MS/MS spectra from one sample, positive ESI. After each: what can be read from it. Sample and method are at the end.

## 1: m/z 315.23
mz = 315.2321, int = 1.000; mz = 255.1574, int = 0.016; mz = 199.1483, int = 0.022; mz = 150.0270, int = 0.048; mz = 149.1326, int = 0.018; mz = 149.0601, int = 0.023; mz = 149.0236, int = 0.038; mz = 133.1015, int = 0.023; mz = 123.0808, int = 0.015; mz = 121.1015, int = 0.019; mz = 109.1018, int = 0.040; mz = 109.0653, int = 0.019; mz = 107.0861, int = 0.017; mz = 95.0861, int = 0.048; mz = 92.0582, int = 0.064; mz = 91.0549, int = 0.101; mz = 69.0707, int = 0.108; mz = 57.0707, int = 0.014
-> By mass alone: 149.1326 C11H17+, 133.1015 C10H13+, 123.0808 C8H11O+, 121.1015 C9H13+, 109.1018 C8H13+, 109.0653 C7H9O+, 107.0861 C8H11+, 95.0861 C7H11+. Formula: undetermined. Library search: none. Eluted at 3662 s.

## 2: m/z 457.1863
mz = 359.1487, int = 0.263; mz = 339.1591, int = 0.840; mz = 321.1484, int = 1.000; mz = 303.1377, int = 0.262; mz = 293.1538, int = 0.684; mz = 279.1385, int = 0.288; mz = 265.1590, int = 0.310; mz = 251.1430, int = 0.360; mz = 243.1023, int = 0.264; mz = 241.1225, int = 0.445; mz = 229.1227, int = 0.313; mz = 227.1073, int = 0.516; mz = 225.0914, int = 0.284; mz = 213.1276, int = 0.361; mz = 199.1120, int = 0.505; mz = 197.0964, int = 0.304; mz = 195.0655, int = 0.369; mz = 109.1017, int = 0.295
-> Reads as calcium adduct ion (CaC16H35NO11+). Estimated probability 0.63. Eluted at 3654 s.

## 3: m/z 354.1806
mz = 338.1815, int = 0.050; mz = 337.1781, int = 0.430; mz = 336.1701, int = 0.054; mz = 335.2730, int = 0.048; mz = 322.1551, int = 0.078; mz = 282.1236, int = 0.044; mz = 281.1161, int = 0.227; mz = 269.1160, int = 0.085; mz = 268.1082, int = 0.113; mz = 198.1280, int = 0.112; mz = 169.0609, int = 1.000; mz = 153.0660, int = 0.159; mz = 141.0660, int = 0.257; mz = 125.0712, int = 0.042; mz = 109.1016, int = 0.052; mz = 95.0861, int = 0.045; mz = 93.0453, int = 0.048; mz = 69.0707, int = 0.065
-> By mass alone: 169.0609 C7H9N2O3+, 153.0660 C7H9N2O2+, 141.0660 C6H9N2O2+, 109.1016 C8H13+. Formula: undetermined. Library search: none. Eluted at 3659 s.

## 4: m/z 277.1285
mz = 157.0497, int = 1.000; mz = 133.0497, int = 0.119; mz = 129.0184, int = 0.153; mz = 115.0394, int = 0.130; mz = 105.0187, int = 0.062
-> By mass alone: 157.0497 C7H9O4+, 133.0497 C5H9O4+, 129.0184 C5H5O4+, 115.0394 C5H7O3+, 105.0187 C3H5O4+. Formula: undetermined. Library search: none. Eluted at 3665 s.

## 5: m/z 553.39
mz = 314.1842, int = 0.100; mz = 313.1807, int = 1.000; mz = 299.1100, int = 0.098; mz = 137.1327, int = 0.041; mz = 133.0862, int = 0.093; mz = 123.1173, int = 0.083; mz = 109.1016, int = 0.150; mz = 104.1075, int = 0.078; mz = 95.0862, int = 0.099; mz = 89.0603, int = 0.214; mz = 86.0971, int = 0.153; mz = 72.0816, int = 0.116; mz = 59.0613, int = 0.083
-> By mass alone: 133.0862 C6H13O3+, 123.1173 C9H15+, 109.1016 C8H13+, 104.1075 C5H14NO+, 95.0862 C7H11+, 89.0603 C4H9O2+. Possible markers: 89.0603 (polyethylene glycol unit). Formula: undetermined. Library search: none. Eluted at 3646 s.

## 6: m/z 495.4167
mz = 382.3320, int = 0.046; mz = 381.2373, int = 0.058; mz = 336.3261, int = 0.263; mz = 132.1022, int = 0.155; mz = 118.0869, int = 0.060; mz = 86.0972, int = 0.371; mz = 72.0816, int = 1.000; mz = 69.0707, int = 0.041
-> By mass alone: 132.1022 C6H14NO2+, 118.0869 C5H12NO2+. Formula: undetermined. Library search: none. Eluted at 3649 s.

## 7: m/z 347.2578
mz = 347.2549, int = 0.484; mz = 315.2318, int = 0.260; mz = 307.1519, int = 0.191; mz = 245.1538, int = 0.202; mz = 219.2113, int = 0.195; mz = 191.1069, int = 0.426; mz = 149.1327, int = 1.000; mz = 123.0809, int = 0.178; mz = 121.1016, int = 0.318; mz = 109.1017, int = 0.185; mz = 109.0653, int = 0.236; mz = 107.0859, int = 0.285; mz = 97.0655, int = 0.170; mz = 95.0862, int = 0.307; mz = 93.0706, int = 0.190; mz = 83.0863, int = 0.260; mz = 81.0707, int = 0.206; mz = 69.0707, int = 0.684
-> By mass alone: 149.1327 C11H17+, 123.0809 C8H11O+, 121.1016 C9H13+, 109.1017 C8H13+, 109.0653 C7H9O+, 107.0859 C8H11+, 93.0706 C7H9+. Formula: undetermined. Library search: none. Eluted at 3651 s.

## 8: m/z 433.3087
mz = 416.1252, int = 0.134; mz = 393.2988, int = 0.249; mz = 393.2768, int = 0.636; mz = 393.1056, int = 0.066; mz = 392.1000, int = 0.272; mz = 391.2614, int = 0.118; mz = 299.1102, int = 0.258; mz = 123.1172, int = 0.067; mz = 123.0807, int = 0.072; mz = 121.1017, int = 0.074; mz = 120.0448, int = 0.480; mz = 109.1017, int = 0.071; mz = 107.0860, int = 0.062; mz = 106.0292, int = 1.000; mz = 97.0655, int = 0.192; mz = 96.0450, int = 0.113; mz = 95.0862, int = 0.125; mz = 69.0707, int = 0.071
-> By mass alone: 123.1172 C9H15+, 123.0807 C8H11O+, 121.1017 C9H13+, 109.1017 C8H13+, 107.0860 C8H11+, 96.0450 C5H6NO+. Formula: undetermined. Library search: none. Eluted at 3670 s.

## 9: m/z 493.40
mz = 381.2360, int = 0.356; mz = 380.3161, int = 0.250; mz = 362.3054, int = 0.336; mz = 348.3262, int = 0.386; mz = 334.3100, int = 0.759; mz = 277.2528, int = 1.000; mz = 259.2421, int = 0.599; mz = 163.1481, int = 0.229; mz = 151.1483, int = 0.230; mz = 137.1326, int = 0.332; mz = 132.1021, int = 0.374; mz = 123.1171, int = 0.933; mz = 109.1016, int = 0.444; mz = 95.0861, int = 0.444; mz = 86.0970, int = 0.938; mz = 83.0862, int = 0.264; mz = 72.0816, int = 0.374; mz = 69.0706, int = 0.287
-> By mass alone: 163.1481 C12H19+, 151.1483 C11H19+, 137.1326 C10H17+, 132.1021 C6H14NO2+, 123.1171 C9H15+, 109.1016 C8H13+, 95.0861 C7H11+, 86.0970 C5H12N+, 83.0862 C6H11+. Possible markers: 86.0970 (leucine or isoleucine immonium). Formula: undetermined. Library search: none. Eluted at 3668 s.

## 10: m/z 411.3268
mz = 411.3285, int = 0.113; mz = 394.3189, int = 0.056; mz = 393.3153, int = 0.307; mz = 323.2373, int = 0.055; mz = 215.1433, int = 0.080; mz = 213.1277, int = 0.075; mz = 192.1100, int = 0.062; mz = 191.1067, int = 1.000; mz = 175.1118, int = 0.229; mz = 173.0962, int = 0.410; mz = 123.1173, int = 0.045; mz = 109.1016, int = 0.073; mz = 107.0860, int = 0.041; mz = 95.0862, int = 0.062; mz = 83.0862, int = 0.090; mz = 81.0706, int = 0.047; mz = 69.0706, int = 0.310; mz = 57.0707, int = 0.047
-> By mass alone: 109.1016 C8H13+, 95.0862 C7H11+. Formula: undetermined. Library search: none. Eluted at 3650 s.

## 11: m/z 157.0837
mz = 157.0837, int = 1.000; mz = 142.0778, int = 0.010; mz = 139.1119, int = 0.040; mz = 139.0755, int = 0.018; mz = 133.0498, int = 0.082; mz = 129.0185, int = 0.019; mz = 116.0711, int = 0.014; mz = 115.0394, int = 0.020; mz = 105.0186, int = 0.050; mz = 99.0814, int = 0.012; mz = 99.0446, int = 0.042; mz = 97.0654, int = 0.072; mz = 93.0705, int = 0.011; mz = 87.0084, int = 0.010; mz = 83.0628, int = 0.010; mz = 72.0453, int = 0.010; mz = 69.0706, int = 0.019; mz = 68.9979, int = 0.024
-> By mass alone: 116.0711 C5H10NO2+, 99.0446 C5H7O2+. Formula: undetermined. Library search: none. Eluted at 3658 s.

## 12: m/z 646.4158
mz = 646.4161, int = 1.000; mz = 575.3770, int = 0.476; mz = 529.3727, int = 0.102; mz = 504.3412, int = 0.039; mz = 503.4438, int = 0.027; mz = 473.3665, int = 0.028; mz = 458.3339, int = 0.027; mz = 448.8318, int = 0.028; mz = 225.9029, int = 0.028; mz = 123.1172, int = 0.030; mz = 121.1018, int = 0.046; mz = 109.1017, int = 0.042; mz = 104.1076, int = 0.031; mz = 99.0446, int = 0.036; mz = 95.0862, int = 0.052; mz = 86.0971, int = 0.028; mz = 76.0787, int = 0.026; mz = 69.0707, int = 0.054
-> By mass alone: 123.1172 C9H15+, 121.1018 C9H13+, 109.1017 C8H13+, 104.1076 C5H14NO+, 99.0446 C5H7O2+, 95.0862 C7H11+, 86.0971 C5H12N+. Formula: undetermined. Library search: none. Eluted at 3669 s.

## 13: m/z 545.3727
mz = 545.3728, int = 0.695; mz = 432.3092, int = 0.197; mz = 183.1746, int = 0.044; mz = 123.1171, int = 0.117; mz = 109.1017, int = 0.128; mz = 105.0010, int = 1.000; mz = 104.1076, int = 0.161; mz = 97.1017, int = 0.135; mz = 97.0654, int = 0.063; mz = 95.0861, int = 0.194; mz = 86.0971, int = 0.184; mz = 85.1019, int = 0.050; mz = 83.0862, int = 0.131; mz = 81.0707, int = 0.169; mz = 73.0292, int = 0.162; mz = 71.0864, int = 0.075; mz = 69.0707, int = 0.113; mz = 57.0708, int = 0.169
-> By mass alone: 123.1171 C9H15+, 109.1017 C8H13+, 104.1076 C5H14NO+, 97.1017 C7H13+, 97.0654 C6H9O+, 95.0861 C7H11+, 83.0862 C6H11+. Possible markers: 104.1076 (choline). Formula: undetermined. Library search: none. Eluted at 3656 s.

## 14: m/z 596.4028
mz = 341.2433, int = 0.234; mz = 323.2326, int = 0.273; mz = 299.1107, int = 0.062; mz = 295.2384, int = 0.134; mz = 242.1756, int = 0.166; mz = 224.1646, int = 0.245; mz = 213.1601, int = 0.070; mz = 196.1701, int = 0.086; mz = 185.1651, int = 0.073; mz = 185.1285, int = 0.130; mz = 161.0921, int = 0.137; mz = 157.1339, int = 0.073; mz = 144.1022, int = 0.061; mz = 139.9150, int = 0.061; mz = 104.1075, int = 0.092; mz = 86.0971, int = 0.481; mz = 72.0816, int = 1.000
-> By mass alone: 161.0921 C6H13N2O3+, 157.1339 C8H17N2O+, 144.1022 C7H14NO2+, 104.1075 C5H14NO+. Formula: undetermined. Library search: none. Eluted at 3660 s.

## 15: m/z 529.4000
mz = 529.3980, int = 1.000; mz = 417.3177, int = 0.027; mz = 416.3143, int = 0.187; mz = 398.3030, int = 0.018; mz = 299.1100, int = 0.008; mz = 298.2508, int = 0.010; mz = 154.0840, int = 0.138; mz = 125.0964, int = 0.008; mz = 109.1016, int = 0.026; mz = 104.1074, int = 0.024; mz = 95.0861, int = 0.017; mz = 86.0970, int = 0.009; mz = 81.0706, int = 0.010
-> By mass alone: 109.1016 C8H13+, 104.1074 C5H14NO+, 95.0861 C7H11+. Formula: undetermined. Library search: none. Eluted at 3654 s.

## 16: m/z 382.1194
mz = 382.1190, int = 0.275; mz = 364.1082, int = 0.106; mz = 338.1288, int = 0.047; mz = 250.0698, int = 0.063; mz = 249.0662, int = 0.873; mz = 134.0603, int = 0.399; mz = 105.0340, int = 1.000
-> Formula: undetermined. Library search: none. Eluted at 3648 s.

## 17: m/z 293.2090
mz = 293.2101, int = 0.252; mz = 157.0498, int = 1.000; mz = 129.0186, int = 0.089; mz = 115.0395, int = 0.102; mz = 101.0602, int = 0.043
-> By mass alone: 115.0395 C5H7O3+. Formula: undetermined. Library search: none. Eluted at 3668 s.

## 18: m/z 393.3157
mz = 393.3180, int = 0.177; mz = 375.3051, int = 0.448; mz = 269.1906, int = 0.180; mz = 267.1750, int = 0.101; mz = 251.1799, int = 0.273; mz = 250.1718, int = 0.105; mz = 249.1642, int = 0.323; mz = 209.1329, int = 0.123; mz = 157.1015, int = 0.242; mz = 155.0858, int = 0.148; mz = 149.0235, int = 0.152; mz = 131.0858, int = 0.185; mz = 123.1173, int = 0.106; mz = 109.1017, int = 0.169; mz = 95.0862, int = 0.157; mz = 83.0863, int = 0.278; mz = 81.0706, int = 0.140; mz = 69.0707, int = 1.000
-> By mass alone: 157.1015 C12H13+, 155.0858 C12H11+, 131.0858 C10H11+, 123.1173 C9H15+, 109.1017 C8H13+, 95.0862 C7H11+. Formula: undetermined. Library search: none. Eluted at 3650 s.

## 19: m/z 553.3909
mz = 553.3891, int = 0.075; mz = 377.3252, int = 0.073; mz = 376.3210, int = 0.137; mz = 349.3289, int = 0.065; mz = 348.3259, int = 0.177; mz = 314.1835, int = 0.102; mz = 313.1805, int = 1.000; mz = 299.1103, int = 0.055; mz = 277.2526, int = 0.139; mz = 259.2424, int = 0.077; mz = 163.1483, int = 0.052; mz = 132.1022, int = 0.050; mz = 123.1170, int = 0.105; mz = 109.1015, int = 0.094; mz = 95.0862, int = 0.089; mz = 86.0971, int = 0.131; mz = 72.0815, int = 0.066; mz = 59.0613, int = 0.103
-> By mass alone: 163.1483 C12H19+, 132.1022 C6H14NO2+, 123.1170 C9H15+, 109.1015 C8H13+, 95.0862 C7H11+, 86.0971 C5H12N+. Formula: undetermined. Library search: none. Eluted at 3666 s.

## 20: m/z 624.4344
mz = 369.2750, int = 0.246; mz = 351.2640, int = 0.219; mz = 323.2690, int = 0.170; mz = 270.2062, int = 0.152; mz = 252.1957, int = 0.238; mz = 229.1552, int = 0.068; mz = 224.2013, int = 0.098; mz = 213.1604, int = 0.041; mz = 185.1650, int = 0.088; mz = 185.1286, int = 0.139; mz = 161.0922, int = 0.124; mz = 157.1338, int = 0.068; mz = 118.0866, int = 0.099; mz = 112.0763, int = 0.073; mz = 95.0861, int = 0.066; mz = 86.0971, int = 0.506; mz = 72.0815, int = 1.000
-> By mass alone: 161.0922 C6H13N2O3+, 157.1338 C8H17N2O+, 118.0866 C5H12NO2+, 112.0763 C6H10NO+, 95.0861 C7H11+, 86.0971 C5H12N+. Formula: undetermined. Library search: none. Eluted at 3656 s.

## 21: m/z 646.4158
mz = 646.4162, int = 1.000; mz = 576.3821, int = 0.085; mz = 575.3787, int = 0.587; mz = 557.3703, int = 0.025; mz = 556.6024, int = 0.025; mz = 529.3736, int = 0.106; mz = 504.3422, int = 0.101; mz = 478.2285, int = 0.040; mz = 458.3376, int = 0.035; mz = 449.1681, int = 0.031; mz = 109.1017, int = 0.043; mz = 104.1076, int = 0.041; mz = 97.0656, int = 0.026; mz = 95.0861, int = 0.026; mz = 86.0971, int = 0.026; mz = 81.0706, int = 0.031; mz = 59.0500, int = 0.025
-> By mass alone: 109.1017 C8H13+, 104.1076 C5H14NO+. Formula: undetermined. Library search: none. Eluted at 3646 s.

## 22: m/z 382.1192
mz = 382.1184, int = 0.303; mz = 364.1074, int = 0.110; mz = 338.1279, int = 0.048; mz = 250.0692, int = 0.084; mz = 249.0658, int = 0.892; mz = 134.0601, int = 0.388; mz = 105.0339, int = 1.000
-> By mass alone: 134.0601 C8H8NO+. Formula: undetermined. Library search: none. Eluted at 3668 s.

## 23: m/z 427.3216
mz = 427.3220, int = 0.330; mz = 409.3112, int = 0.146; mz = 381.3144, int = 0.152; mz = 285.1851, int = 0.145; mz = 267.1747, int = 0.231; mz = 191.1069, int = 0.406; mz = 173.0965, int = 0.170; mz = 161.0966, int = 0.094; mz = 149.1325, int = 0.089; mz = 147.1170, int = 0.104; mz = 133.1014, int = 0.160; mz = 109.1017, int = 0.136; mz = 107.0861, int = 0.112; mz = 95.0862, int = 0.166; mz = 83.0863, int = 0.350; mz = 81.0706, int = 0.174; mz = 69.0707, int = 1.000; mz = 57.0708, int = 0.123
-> By mass alone: 149.1325 C11H17+, 147.1170 C11H15+, 133.1014 C10H13+, 109.1017 C8H13+, 107.0861 C8H11+, 95.0862 C7H11+. Formula: undetermined. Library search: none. Eluted at 3644 s.

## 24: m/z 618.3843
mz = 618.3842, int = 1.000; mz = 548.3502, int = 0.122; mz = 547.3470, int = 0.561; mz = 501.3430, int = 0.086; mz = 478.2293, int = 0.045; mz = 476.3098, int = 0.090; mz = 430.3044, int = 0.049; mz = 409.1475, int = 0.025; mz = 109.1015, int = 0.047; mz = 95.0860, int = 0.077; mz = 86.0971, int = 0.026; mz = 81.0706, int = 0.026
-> By mass alone: 109.1015 C8H13+, 95.0860 C7H11+. Formula: undetermined. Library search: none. Eluted at 3659 s.

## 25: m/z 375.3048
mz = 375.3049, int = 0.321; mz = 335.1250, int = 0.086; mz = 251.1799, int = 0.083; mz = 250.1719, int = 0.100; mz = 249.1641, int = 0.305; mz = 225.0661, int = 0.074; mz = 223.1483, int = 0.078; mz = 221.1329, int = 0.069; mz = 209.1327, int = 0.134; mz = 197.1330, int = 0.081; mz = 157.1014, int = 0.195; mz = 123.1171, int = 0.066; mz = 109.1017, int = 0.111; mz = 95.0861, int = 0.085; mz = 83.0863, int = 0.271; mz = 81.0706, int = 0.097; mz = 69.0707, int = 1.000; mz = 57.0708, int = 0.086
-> By mass alone: 157.1014 C12H13+, 123.1171 C9H15+, 109.1017 C8H13+, 95.0861 C7H11+. Formula: undetermined. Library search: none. Eluted at 3654 s.

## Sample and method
Organism or sample type: Aspergillus terreus
Acquired on: Q Exactive
Study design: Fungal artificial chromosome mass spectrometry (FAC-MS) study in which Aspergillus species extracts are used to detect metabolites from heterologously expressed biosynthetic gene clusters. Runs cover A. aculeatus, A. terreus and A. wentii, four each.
Data set: FAC-MS A terreus
Keywords: FAC-MS
